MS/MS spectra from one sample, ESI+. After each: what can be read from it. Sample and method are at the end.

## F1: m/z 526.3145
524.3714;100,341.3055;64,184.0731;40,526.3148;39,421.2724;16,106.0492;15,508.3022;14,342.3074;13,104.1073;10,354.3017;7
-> Ion formula C24H49NO9P+; adduct and structure open. Likely class: Glycerophospholipids. Confidence 1.00. tR 561 s.
Fragment ions: 104.1073 = C5H14NO+ | 106.0492 = C3H8NO3+ | 184.0731 = C5H15NO4P+ | 341.3055 = C21H41O3+ (C3H8NO6P lost) | 354.3017 = C21H40NO3+ (C3H9O6P lost) | 421.2724 = C21H42O6P+ (C3H7NO3 lost) | 508.3022 = C24H47NO8P+ (H2O lost) | 526.3148 = precursor

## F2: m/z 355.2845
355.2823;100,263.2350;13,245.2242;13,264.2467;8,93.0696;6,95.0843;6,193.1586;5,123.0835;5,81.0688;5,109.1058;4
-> Ion formula C21H39O4+; adduct and structure open. tR 594 s.

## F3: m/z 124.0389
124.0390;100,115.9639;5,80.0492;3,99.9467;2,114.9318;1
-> Ion formula C6H6NO2+; adduct and structure open. tR 568 s.

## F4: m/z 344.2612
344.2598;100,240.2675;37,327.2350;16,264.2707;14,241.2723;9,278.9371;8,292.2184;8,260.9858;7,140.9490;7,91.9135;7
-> Best ion formula, uncertain: C19H38NO2S+. A better scan would help confirm this. tR 578 s.

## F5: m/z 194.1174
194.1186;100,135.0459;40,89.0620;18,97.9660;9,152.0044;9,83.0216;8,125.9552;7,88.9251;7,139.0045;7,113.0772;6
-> Best ion formula, uncertain: C11H16NO2+. tR 580 s.

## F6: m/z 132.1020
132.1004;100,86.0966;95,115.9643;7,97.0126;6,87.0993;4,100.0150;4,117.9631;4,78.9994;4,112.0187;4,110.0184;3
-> Tentatively Leucine, CC(C)CC(N)C(=O)O or a related isomer (C6H13NO2, [M+H]+). Likely class: Carboxylic acids and derivatives. A better scan would help confirm this. Confidence 0.53. tR 595 s.
Fragment ions: 86.0966 = C5H12N+ (CH2O2 lost) | 132.1004 = precursor
Chance of each structure for C6H13NO2 [M+H]+: Leucine, CC(C)CC(N)C(=O)O: 0.53 | Isoleucine, CCC(C)C(N)C(=O)O: 0.08 | other: 0.39

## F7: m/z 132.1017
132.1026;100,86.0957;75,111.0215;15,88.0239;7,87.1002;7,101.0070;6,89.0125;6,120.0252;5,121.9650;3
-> Tentatively Leucine, CC(C)CC(N)C(=O)O or a related isomer (C6H13NO2, [M+H]+). Likely class: Carboxylic acids and derivatives. A better scan would help confirm this. Confidence 0.67. tR 596 s.
Fragment ions: 86.0957 = C5H12N+ (CH2O2 lost) | 132.1026 = precursor
Chance of each structure for C6H13NO2 [M+H]+: Leucine, CC(C)CC(N)C(=O)O: 0.67 | Isoleucine, CCC(C)C(N)C(=O)O: 0.04 | other: 0.29

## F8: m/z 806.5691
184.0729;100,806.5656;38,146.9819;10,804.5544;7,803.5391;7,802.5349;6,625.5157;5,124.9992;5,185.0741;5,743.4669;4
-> Likely formula C46H80NO8P ([M+H]+, ion C46H81NO8P+). Likely class: Glycerophospholipids. Confidence 0.88. tR 596 s.
Fragment ions: 124.9992 = C2H6O4P+ | 184.0729 = C5H15NO4P+ | 806.5656 = precursor

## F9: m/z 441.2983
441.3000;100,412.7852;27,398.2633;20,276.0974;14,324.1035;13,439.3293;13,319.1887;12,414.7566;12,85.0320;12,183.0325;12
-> Unassigned. tR 586 s.

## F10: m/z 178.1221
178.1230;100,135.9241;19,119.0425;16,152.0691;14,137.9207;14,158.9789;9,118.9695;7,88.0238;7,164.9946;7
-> Best ion formula, uncertain: C11H16NO+. tR 575 s.

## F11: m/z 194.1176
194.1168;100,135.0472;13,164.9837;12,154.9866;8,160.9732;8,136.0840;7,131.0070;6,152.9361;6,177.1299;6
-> Best ion formula, uncertain: C11H16NO2+. tR 578 s.

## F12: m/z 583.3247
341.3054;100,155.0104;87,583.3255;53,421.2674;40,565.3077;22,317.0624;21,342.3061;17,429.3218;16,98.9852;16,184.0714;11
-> Probably LPI 18:0, C27H53O12P, as [M+H-H2O]+. Confidence 0.79. tR 567 s.
Fragment ions: 155.0104 = C3H8O5P+ | 317.0624 = C9H18O10P+ | 341.3054 = C21H41O3+ | 429.3218 = C24H45O6+ (C3H7O5P lost) | 583.3255 = precursor

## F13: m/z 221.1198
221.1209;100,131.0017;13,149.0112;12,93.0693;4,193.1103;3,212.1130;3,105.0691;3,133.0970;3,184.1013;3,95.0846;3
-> No confident match or formula. tR 586 s.

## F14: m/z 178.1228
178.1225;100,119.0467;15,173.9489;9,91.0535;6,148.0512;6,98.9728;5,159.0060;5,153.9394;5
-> Ion formula C11H16NO+; adduct and structure open. tR 577 s.

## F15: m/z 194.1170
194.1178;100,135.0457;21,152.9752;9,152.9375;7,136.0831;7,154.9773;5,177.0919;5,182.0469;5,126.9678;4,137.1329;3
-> Best ion formula, uncertain: C11H16NO2+. tR 577 s.

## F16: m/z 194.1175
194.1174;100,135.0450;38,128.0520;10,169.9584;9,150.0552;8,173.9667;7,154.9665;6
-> Ion formula C11H16NO2+; adduct and structure open. A better scan would help confirm this. tR 570 s.

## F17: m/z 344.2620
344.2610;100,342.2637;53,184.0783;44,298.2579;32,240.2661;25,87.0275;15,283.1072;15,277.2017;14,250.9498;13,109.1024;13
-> Best ion formula, uncertain: C19H38NO2S+. A better scan would help confirm this. tR 572 s.

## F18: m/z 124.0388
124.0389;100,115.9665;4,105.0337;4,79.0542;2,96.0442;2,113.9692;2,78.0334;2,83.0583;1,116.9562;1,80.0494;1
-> Best ion formula, uncertain: C6H6NO2+. tR 580 s.

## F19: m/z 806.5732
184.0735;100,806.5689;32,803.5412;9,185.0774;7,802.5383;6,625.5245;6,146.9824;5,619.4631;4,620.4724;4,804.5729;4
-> Likely formula C46H80NO8P ([M+H]+, ion C46H81NO8P+). Likely class: Glycerophospholipids. A better scan would help confirm this. Confidence 0.89. tR 592 s.
Fragment ions: 184.0735 = C5H15NO4P+ | 806.5689 = precursor

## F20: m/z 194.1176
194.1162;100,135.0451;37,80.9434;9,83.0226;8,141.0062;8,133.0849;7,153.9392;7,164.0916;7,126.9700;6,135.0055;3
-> Best ion formula, uncertain: C11H16NO2+. tR 564 s.

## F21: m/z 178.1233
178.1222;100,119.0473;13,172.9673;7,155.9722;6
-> Ion formula C11H16NO+; adduct and structure open. A better scan would help confirm this. tR 578 s.

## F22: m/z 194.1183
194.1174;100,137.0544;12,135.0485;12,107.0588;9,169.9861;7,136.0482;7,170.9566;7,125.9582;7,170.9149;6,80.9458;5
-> Ion formula C11H16NO2+; adduct and structure open. A better scan would help confirm this. tR 571 s.

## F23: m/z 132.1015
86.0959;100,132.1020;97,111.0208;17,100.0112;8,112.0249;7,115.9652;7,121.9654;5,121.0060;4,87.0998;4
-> Tentatively Leucine, CC(C)CC(N)C(=O)O or a related isomer (C6H13NO2, [M+H]+). Likely class: Carboxylic acids and derivatives. A better scan would help confirm this. Confidence 0.52. tR 591 s.
Fragment ions: 86.0959 = C5H12N+ (CH2O2 lost) | 132.1020 = precursor
Chance of each structure for C6H13NO2 [M+H]+: Leucine, CC(C)CC(N)C(=O)O: 0.52 | Isoleucine, CCC(C)C(N)C(=O)O: 0.08 | other: 0.40

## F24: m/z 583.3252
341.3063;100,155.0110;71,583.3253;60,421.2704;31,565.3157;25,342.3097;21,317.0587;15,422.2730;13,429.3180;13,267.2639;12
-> Probably LPI 18:0, C27H53O12P, as [M+H-H2O]+. Confidence 0.80. tR 566 s.
Fragment ions: 155.0110 = C3H8O5P+ | 341.3063 = C21H41O3+ | 421.2704 = C21H42O6P+ (C6H10O5 lost) | 429.3180 = C24H45O6+ (C3H7O5P lost) | 565.3157 = C27H50O10P+ (H2O lost) | 583.3253 = precursor

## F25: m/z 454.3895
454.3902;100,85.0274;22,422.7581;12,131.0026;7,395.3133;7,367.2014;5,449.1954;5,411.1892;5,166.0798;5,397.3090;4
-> Best ion formula, uncertain: C27H52NO4+. tR 586 s.

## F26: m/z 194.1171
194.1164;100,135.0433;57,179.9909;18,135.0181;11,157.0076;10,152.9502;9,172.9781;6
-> Best ion formula, uncertain: C11H16NO2+. Confidence 0.89. tR 565 s.
Fragment ions: 135.0433 = C8H7O2+ (C3H9N lost) | 194.1164 = precursor

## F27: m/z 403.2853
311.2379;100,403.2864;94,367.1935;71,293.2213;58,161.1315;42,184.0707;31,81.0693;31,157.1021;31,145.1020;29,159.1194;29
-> Unknown. tR 586 s.

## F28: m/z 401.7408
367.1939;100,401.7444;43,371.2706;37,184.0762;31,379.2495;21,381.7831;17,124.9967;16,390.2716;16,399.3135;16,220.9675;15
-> Not annotated. tR 561 s.

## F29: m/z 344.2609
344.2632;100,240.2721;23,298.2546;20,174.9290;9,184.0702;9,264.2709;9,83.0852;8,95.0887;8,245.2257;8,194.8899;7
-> Mass differences fit CH2O2 to 298.2546. tR 579 s.

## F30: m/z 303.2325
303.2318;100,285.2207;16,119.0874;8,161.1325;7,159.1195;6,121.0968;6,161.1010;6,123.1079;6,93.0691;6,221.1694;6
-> Ion formula C20H31O2+; adduct and structure open. tR 595 s.

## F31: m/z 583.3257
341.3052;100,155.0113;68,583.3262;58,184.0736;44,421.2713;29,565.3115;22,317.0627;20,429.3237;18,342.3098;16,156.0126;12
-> Mass differences fit C6H10O5 to 421.2713. tR 563 s.

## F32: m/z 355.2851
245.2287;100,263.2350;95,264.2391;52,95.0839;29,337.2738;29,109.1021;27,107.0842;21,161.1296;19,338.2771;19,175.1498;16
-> Mass differences fit H2O to 337.2738. tR 593 s.

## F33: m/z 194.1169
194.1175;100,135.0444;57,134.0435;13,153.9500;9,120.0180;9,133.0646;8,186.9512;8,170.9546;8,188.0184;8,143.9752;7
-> Best ion formula, uncertain: C11H16NO2+. tR 569 s.

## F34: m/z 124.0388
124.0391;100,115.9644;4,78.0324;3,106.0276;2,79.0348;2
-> Best ion formula, uncertain: C6H6NO2+. A better scan would help confirm this. tR 581 s.

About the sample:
Organism: Mus musculus
Instrument: maXis
Preparation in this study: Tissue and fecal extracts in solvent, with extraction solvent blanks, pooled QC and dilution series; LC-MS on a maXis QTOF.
Study: CalTech murine model autism study
Repository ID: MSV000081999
